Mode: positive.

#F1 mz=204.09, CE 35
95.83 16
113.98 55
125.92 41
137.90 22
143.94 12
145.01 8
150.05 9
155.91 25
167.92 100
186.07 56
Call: Tentative composition C8H14NO5+. The call may need more than this one scan. Eluted at 22.4 min.

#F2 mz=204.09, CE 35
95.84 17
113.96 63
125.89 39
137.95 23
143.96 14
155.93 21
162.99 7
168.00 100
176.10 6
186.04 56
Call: Tentative composition C8H14NO5+. The call may need more than this one scan. Eluted at 22.5 min.

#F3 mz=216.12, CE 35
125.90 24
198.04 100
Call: Tentative composition C10H18NO4+. The call may need more than this one scan. Eluted at 22.8 min.

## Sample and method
Organisms in the study include: Daucus carota, Capsicum annuum, Malus pumila, Brassica oleracea var. italica
Acquired on: LTQ-FT (Thermo Fisher Scientific)
Sample metadata: organism: Citrus unshiu; isolate: KDRI2022_SE62_KP010; tissue: peeled fruit
Dataset: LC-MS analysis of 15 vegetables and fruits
